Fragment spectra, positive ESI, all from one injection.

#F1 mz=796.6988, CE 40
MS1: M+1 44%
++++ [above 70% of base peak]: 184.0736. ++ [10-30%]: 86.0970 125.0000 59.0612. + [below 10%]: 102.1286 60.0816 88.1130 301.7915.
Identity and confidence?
Small ions: 102.1286 C6H16N+, 86.0970 C5H12N+, 59.0612 C2H7N2+. Formula: undetermined. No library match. Observed at 296 s.

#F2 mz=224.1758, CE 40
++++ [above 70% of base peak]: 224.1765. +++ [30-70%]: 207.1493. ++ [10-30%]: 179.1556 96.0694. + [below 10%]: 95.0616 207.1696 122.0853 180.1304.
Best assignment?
Best ion formula, uncertain: C12H22N3O+. This spectrum alone may not be enough to confirm it. Observed at 298 s.

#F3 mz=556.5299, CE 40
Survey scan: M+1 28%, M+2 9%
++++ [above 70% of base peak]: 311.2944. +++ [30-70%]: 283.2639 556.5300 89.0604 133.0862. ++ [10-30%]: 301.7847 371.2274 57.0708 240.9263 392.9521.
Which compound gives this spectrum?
Best ion formula, uncertain: C34H70NO4+. Observed at 307 s.

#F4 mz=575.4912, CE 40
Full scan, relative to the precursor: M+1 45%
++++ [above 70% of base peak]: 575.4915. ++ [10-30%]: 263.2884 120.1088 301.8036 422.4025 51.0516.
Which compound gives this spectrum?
Ion formula C34H68KN2O2+; adduct and structure open. This ion alone may not settle the call. Observed at 356 s.

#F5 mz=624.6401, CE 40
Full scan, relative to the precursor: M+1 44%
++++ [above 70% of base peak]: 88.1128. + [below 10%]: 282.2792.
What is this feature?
Small ions: 88.1128 C5H14N+. Formula candidates: C39H82N3O2+ 0.34. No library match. Observed at 357 s.

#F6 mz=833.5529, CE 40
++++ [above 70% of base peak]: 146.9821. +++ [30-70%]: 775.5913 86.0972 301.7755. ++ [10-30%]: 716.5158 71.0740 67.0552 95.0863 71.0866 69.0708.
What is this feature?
Small ions: 95.0863 C7H11+, 86.0972 C5H12N+, 69.0708 C5H9+, 67.0552 C5H7+. Formula: undetermined. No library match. Observed at 319 s.

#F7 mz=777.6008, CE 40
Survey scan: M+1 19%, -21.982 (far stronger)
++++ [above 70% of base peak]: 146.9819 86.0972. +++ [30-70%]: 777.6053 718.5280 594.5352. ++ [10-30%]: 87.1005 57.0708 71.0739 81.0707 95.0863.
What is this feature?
Small ions: 95.0863 C7H11+, 86.0972 C5H12N+, 81.0707 C6H9+, 57.0708 C4H9+. Formula: undetermined. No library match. Observed at 319 s.

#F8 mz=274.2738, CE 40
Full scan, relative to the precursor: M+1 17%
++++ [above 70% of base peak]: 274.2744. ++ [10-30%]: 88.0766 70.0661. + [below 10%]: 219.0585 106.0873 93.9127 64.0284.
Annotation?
Ion formula C16H36NO2+; adduct and structure open. Confidence 1.00. Observed at 346 s.
Structure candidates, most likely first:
Palmitic acid, CCCCCCCCCCCCCCCC(=O)O as [M+NH4]+: 30%
Lauryldiethanolamine, CCCCCCCCCCCCN(CCO)CCO as [M+H]+: 24%
Methyl pentadecanoate, CCCCCCCCCCCCCCC(=O)OC as [M+NH4]+: 4%
other: 42%
Annotated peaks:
70.0661 C4H8N+
88.0766 C4H10NO+ (C12H26O lost)
106.0873 C4H12NO2+ (C12H24 lost)
274.2744 C16H36NO2+ precursor

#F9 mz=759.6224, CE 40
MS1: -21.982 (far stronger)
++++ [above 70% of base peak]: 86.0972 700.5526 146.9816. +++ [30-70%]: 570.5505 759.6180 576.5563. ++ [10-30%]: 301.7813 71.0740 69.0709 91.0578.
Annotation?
Mass differences fit C3H9N to 700.5526. Small ions: 86.0972 C5H12N+, 69.0709 C5H9+. Formula: undetermined. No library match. Observed at 297 s.

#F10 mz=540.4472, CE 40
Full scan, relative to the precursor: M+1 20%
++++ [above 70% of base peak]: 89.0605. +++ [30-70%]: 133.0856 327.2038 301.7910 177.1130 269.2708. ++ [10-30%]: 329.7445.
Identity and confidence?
Best ion formula, uncertain: C29H58N5O4+. This spectrum alone may not be enough to confirm it. Confidence 0.71. Observed at 310 s.
Annotated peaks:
269.2708 C15H33N4+
327.2038 C15H27N4O4+

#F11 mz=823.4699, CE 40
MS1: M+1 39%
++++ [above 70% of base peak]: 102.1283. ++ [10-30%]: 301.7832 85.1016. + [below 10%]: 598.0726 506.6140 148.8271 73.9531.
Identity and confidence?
Small ions: 102.1283 C6H16N+, 85.1016 C6H13+. Formula: undetermined. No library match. Observed at 276 s.

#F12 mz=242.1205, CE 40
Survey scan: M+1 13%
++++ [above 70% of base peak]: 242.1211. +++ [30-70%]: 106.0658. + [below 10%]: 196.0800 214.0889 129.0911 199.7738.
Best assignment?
Best ion formula, uncertain: C12H20NO2S+. This spectrum alone may not be enough to confirm it. Confidence 0.68. Observed at 374 s.
Annotated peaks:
106.0658 C7H8N+ (C5H12O2S lost)
129.0911 C7H13O2+ (C5H7NS lost)
196.0800 C10H14NOS+ (C2H6O lost)
242.1211 C12H20NO2S+ precursor

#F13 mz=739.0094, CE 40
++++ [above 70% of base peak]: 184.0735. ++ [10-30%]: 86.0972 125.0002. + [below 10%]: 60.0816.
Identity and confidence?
Small ions: 86.0972 C5H12N+, 60.0816 C3H10N+. Formula: undetermined. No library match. The spectrum may be mixed. Observed at 296 s.

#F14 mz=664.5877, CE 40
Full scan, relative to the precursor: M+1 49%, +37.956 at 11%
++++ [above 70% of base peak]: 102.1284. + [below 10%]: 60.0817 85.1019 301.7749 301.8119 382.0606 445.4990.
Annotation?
Best ion formula, uncertain: C41H78NO5+. Confidence 0.54. Observed at 322 s.
Annotated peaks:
60.0817 C3H10N+
85.1019 C6H13+
102.1284 C6H16N+

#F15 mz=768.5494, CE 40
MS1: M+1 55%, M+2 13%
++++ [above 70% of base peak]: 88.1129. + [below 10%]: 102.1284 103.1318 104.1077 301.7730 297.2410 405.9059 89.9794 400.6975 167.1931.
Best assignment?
Small ions: 102.1284 C6H16N+, 88.1129 C5H14N+. Formula: undetermined. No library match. Observed at 373 s.

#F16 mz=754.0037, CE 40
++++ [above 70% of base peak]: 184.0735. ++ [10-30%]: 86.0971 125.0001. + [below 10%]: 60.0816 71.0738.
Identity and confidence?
Small ions: 86.0971 C5H12N+, 60.0816 C3H10N+. Formula: undetermined. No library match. The spectrum may be mixed. Observed at 318 s.

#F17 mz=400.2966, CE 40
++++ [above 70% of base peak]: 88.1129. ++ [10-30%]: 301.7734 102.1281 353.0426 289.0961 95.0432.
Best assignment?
Small ions: 102.1281 C6H16N+, 88.1129 C5H14N+. Formula: undetermined. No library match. Observed at 369 s.

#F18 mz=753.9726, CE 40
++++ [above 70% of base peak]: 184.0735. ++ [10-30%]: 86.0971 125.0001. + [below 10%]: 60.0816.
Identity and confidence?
Small ions: 86.0971 C5H12N+, 60.0816 C3H10N+. Formula: undetermined. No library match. The spectrum may be mixed. Observed at 318 s.

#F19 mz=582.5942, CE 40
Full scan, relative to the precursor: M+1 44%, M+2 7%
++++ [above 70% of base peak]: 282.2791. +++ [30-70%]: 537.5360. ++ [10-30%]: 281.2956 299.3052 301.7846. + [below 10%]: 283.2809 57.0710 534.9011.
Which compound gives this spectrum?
Best ion formula, uncertain: C36H76N3O2+. A better scan would help confirm this. Observed at 358 s.

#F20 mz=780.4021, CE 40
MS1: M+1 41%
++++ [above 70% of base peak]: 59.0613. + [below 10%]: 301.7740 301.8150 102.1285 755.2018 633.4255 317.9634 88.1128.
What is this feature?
Small ions: 102.1285 C6H16N+, 59.0613 C2H7N2+. Formula: undetermined. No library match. Observed at 275 s.

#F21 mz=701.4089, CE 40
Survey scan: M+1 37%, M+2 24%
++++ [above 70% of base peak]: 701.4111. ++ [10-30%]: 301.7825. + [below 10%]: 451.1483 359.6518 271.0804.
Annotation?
Ion formula C42H63KO4P+; adduct and structure open. This ion alone may not settle the call. Observed at 360 s.

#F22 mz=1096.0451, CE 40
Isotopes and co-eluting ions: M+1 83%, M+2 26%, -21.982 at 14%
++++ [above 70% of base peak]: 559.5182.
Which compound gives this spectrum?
Ion formula C68H136N4NaO4+; adduct and structure open. This ion alone may not settle the call. Much of the strong signal is not assigned to this ion. Observed at 357 s.

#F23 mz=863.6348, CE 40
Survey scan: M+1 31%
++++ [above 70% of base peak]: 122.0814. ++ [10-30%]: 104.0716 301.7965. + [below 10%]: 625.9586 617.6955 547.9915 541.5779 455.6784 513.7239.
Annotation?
Small ions: 122.0814 C4H12NO3+, 104.0716 C4H10NO2+. Formula: undetermined. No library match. Observed at 288 s.

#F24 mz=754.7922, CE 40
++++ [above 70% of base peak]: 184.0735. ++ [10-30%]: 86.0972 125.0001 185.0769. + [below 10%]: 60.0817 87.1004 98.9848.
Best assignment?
Small ions: 86.0972 C5H12N+, 60.0817 C3H10N+. Formula: undetermined. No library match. The spectrum may be mixed. Observed at 319 s.

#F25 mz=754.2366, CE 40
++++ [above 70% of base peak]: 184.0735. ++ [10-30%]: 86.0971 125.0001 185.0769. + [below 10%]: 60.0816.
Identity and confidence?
Small ions: 86.0971 C5H12N+, 60.0816 C3H10N+. Formula: undetermined. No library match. Observed at 318 s.

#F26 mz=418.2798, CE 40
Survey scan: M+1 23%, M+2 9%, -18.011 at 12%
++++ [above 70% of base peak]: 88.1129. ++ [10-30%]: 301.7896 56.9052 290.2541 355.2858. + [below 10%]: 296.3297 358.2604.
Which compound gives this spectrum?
Small ions: 88.1129 C5H14N+. Formula candidates: C21H40NO7+ 0.50. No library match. Observed at 343 s.

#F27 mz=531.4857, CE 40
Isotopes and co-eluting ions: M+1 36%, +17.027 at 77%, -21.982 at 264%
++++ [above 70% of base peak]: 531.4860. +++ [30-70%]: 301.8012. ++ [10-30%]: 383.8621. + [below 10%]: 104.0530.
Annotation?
Ion formula C32H64N2NaO2+; adduct and structure open. This ion alone may not settle the call. Observed at 314 s.

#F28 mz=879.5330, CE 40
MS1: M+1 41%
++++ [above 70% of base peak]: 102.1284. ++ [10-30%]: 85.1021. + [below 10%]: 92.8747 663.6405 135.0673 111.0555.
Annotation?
Small ions: 102.1284 C6H16N+, 85.1021 C6H13+. Formula: undetermined. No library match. Observed at 347 s.

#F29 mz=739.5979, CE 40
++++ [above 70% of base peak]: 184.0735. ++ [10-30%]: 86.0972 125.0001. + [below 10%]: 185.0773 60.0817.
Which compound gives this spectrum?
Small ions: 86.0972 C5H12N+, 60.0817 C3H10N+. Formula: undetermined. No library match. The spectrum may be mixed. Observed at 300 s.

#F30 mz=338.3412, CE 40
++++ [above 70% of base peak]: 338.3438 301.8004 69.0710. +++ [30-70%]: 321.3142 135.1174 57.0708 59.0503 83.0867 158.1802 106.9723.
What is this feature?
Best ion formula, uncertain: C22H44NO+. Observed at 298 s.

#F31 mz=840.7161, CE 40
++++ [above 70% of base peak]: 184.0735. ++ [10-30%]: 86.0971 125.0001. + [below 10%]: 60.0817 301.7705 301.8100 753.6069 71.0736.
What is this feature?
Small ions: 86.0971 C5H12N+, 60.0817 C3H10N+. Formula: undetermined. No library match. Observed at 317 s.

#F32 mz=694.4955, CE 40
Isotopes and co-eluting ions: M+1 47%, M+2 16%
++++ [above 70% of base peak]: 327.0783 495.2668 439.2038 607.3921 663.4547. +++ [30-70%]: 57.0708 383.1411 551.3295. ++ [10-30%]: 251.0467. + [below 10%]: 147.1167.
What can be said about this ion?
Small ions: 57.0708 C4H9+. Formula: undetermined. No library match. Observed at 364 s.

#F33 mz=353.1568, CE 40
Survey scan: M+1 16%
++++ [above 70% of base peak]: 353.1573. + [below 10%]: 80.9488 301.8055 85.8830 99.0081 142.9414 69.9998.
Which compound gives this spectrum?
Best ion formula, uncertain: C16H26NaO7+. This ion alone may not settle the call. Observed at 374 s.

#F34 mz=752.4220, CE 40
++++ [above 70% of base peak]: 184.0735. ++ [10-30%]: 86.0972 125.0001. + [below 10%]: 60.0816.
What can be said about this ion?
Small ions: 86.0972 C5H12N+, 60.0816 C3H10N+. Formula: undetermined. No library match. The spectrum may be mixed. Observed at 318 s.

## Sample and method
Acquired on: Thermo Q Exactive HF hybrid Orbitrap
Sample: run type: blank
Title: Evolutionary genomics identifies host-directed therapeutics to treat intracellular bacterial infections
